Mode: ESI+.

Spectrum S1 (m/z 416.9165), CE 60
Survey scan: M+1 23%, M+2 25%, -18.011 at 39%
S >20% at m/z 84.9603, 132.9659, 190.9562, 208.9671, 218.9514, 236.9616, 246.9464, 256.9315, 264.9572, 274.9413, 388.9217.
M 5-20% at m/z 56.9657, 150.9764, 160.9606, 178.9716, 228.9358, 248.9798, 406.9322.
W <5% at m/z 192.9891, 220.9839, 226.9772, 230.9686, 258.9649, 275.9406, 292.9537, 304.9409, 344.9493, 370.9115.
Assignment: Likely inorganic or metal-containing ion. Retention 1.1 min.

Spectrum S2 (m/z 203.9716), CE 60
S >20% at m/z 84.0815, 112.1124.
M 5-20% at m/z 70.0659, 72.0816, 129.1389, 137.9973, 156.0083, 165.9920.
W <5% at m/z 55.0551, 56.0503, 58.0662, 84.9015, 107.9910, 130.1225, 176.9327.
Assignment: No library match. Formula: undetermined. The spectrum may be mixed. Retention 1.1 min.

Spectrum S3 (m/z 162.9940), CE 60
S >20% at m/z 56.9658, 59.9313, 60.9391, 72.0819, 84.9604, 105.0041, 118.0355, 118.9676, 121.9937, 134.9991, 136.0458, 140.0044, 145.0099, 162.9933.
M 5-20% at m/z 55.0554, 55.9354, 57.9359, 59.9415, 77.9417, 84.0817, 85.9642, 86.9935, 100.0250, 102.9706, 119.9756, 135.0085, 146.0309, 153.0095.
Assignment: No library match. Formula: undetermined. Neutral losses: CO to 134.9991. Retention 1.1 min.

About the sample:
Organism or sample type: Rattus norvegicus
Acquired on: Thermo Q Exactive Orbitrap
Sample: material: feces; treatment: normal saline (CCl4 model control); health: CCl4-induced liver fibrosis; time: 2 weeks; concentration: 0.90%; chromatography: Reversed phase; ACQUITY UPLC HSS T3 (100 x 2.1mm, 1.8um)
Dataset: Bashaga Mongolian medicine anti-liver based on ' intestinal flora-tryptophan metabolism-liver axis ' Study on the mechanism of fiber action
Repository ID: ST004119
